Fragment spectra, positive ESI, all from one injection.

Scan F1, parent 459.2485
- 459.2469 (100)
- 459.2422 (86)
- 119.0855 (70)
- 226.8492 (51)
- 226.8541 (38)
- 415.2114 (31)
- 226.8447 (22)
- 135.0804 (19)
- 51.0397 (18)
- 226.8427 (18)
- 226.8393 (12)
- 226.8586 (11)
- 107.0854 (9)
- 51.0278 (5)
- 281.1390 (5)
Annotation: Fragments with one fitting formula: 135.0804 C9H11O+, 119.0855 C9H11+, 107.0854 C8H11+. No formula scored well. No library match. Collision energy 30.

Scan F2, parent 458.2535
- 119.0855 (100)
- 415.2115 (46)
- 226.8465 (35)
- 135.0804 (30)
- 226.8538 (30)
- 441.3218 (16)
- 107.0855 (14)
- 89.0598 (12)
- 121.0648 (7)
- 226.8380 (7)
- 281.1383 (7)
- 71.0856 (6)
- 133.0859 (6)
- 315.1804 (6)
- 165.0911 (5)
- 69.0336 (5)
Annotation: Fragments with one fitting formula: 165.0911 C10H13O2+, 135.0804 C9H11O+, 133.0859 C6H13O3+, 121.0648 C8H9O+, 119.0855 C9H11+, 107.0855 C8H11+, 89.0598 C4H9O2+, 71.0856 C5H11+. No formula scored well. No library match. Collision energy 30.

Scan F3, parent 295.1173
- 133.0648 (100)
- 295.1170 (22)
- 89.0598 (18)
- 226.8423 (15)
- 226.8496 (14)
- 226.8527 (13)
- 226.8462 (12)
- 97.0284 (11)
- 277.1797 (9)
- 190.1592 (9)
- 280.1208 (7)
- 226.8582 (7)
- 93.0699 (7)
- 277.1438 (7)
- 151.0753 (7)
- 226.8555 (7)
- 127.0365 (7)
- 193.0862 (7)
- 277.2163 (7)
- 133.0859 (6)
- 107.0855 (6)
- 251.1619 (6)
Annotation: Ion formula probably C15H19O6+. Estimated probability 0.68. Collision energy 30.
Fragment ions: m/z 295.1170 C15H19O6+ (precursor); m/z 193.0862 C11H13O3+; m/z 151.0753 C9H11O2+; m/z 133.0859 C6H13O3+; m/z 133.0648 C9H9O+; m/z 107.0855 C8H11+; m/z 97.0284 C5H5O2+; m/z 93.0699 C7H9+; m/z 89.0598 C4H9O2+

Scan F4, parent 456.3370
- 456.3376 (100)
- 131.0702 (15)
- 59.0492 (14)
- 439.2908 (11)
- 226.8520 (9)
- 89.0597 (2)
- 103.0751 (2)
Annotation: Fragments with one fitting formula: 131.0702 C6H11O3+, 103.0751 C5H11O2+, 89.0597 C4H9O2+, 59.0492 C3H7O+. No formula scored well. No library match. Collision energy 30.

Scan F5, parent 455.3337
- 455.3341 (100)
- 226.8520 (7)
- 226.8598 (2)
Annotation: Ion formula probably C21H47N2O8+. Another ion of the same compound would help confirm this. Collision energy 30.

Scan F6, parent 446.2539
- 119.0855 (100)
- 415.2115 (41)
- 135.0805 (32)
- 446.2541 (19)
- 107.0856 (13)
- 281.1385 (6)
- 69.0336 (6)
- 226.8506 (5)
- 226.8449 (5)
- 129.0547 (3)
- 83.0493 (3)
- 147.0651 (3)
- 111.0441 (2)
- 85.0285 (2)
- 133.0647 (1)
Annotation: Likely formula C25H32O6 ([M+NH4]+, ion C25H36NO6+). Estimated probability 0.89. Collision energy 30.
Fragment ions: m/z 446.2541 C25H36NO6+ (precursor); m/z 415.2115 C24H31O6+ (loss of CH5N); m/z 281.1385 C15H21O5+; m/z 135.0805 C9H11O+; m/z 119.0855 C9H11+; m/z 107.0856 C8H11+; m/z 69.0336 C4H5O+
Ranked candidates for C25H32O6 [M+NH4]+: Cc1ccc(C2OC(C(O)CO)C3OC(c4ccc(C)c(C)c4)OC(C)C3O2)cc1C 13%; Cc1ccc(C2OC3COC(c4ccc(C(C)C)cc4)OC3C(C(O)CO)O2)cc1C 9%; Cc1ccc(C2OCC3OC(c4ccc(C(C)C)cc4)OC(C(O)CO)C3O2)cc1C 5%; not listed 73%

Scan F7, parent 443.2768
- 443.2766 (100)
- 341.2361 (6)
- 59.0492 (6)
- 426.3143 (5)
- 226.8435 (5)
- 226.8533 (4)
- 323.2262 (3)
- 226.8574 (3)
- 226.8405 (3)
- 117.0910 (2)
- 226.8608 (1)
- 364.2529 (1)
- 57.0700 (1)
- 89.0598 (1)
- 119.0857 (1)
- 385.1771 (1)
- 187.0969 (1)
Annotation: Fragments with one fitting formula: 119.0857 C9H11+, 117.0910 C6H13O2+, 89.0598 C4H9O2+, 59.0492 C3H7O+, 57.0700 C4H9+. Possible markers: 89.0598 (polyethylene glycol unit). No formula scored well. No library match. Collision energy 30.

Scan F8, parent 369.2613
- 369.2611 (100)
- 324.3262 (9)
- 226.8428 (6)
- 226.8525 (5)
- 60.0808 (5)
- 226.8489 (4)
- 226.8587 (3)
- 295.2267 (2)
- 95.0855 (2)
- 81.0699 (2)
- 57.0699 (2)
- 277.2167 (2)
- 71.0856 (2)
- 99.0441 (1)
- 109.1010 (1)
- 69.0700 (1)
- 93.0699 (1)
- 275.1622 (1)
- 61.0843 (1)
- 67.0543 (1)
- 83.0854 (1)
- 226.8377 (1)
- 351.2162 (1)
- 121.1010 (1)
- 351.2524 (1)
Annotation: Fragments with one fitting formula: 121.1010 C9H13+, 109.1010 C8H13+, 99.0441 C5H7O2+, 95.0855 C7H11+, 93.0699 C7H9+, 83.0854 C6H11+, 81.0699 C6H9+, 71.0856 C5H11+, 69.0700 C5H9+, 67.0543 C5H7+, 60.0808 C3H10N+, 57.0699 C4H9+. No formula scored well. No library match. Collision energy 30.

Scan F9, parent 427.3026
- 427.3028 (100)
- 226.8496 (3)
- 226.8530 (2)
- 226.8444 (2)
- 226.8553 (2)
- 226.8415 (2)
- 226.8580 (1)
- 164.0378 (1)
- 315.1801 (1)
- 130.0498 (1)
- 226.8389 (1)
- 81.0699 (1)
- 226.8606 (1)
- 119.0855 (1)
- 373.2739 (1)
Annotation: Ion formula C22H44NaO6+; adduct and structure open. Another ion of the same compound would help confirm this. Collision energy 30.

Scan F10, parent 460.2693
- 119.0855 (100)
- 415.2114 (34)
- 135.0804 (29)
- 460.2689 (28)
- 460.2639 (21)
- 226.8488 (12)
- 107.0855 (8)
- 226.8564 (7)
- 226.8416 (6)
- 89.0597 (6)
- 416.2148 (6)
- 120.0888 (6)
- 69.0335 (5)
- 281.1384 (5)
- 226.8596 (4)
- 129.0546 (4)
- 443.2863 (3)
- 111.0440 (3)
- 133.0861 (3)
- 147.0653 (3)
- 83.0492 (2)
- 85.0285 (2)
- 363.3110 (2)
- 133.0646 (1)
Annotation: Mass differences fit C2H7N to 415.2114. Fragments with one fitting formula: 135.0804 C9H11O+, 119.0855 C9H11+, 107.0855 C8H11+, 89.0597 C4H9O2+, 69.0335 C4H5O+. Tentative formulas, best first: C26H38NO6+ (score 0.47, explains 70%). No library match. Collision energy 30.

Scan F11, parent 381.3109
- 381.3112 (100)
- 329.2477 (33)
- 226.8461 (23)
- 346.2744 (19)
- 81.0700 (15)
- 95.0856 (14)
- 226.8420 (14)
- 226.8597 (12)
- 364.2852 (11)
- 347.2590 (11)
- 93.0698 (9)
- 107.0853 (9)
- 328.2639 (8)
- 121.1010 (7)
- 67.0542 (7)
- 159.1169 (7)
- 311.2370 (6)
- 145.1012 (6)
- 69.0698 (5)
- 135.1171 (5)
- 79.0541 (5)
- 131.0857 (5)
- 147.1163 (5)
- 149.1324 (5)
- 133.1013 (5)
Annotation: Ion formula probably C22H41N2O3+. This spectrum alone may not be enough to confirm it. Estimated probability 0.68. Collision energy 30.
Fragment ions: m/z 381.3112 C22H41N2O3+ (precursor); m/z 364.2852 C22H38NO3+ (loss of NH3); m/z 346.2744 C22H36NO2+ (loss of H2O + NH3); m/z 328.2639 C22H34NO+ (loss of 2 H2O + NH3); m/z 159.1169 C12H15+; m/z 149.1324 C11H17+; m/z 147.1163 C11H15+; m/z 145.1012 C11H13+; m/z 135.1171 C10H15+; m/z 133.1013 C10H13+; m/z 131.0857 C10H11+; m/z 121.1010 C9H13+; m/z 107.0853 C8H11+; m/z 95.0856 C7H11+; m/z 93.0698 C7H9+; m/z 81.0700 C6H9+; m/z 79.0541 C6H7+; m/z 69.0698 C5H9+; m/z 67.0542 C5H7+

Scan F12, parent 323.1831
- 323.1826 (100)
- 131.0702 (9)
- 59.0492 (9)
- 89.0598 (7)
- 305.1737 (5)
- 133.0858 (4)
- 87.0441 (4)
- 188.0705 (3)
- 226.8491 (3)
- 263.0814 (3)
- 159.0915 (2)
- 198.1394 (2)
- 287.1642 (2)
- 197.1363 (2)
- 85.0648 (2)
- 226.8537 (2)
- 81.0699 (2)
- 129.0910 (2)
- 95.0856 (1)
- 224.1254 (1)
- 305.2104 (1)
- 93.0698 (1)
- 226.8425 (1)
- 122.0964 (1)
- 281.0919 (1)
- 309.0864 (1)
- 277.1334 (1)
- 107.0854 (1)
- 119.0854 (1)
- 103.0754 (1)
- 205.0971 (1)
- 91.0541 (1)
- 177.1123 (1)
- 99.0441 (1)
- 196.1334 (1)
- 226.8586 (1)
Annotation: Mass differences fit H2O to 305.1737. Fragments with one fitting formula: 159.0915 C10H11N2+, 133.0858 C6H13O3+, 131.0702 C6H11O3+, 129.0910 C7H13O2+, 122.0964 C8H12N+, 119.0854 C9H11+, 107.0854 C8H11+, 103.0754 C5H11O2+, 99.0441 C5H7O2+, 95.0856 C7H11+, 93.0698 C7H9+, 91.0541 C7H7+, 89.0598 C4H9O2+, 87.0441 C4H7O2+, 85.0648 C5H9O+, 81.0699 C6H9+, 59.0492 C3H7O+. Possible markers: 159.0915 (tryptophan immonium), 133.0858 (polyethylene glycol unit), 89.0598 (polyethylene glycol unit). No formula scored well. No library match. Collision energy 30.

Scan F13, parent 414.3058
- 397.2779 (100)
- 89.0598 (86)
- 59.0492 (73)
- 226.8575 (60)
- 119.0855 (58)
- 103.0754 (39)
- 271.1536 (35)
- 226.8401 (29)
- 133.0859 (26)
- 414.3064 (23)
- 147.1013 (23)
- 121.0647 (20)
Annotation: Likely formula C19H40O8 ([M+NH4]+, ion C19H44NO8+). Estimated probability 0.91. Collision energy 30.
Fragment ions: m/z 414.3064 C19H44NO8+ (precursor); m/z 147.1013 C7H15O3+; m/z 133.0859 C6H13O3+; m/z 121.0647 C8H9O+; m/z 119.0855 C9H11+; m/z 103.0754 C5H11O2+; m/z 89.0598 C4H9O2+; m/z 59.0492 C3H7O+

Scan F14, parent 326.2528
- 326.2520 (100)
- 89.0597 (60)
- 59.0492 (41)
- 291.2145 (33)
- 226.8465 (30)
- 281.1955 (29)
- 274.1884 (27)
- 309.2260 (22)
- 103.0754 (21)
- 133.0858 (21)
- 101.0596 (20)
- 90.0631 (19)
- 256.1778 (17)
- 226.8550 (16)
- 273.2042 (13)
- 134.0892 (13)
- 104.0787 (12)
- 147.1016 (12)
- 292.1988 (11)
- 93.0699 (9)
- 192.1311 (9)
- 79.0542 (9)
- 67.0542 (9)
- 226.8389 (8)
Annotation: Mass differences fit NH3 to 309.2260, C2H7N to 281.1955. Fragments with one fitting formula: 103.0754 C5H11O2+, 101.0596 C5H9O2+, 93.0699 C7H9+, 89.0597 C4H9O2+, 79.0542 C6H7+, 67.0542 C5H7+, 59.0492 C3H7O+. Possible markers: 89.0597 (polyethylene glycol unit). No formula scored well. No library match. Collision energy 30.

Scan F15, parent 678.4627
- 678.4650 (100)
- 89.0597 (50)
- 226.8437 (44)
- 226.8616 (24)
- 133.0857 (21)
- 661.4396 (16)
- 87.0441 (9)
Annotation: Fragments with one fitting formula: 133.0857 C6H13O3+, 89.0597 C4H9O2+, 87.0441 C4H7O2+. Possible markers: 133.0857 (polyethylene glycol unit), 89.0597 (polyethylene glycol unit). No formula scored well. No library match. Collision energy 30.

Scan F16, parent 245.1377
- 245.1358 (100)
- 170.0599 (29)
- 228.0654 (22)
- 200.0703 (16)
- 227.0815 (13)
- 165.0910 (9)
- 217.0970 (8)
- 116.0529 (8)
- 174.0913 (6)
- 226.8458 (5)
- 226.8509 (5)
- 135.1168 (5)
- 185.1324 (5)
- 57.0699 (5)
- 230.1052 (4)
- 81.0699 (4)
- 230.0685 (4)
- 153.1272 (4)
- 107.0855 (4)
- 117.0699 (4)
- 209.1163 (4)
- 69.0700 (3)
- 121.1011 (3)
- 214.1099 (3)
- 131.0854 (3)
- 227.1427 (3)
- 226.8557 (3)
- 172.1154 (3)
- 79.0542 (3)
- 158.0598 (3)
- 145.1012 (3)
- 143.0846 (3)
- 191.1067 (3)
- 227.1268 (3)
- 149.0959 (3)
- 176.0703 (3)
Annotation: Mass differences fit 2 H2O to 209.1163. Fragments with one fitting formula: 153.1272 C10H17O+, 145.1012 C11H13+, 135.1168 C10H15+, 131.0854 C10H11+, 121.1011 C9H13+, 117.0699 C9H9+, 107.0855 C8H11+, 81.0699 C6H9+, 79.0542 C6H7+, 69.0700 C5H9+, 57.0699 C4H9+. No formula scored well. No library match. Collision energy 30.
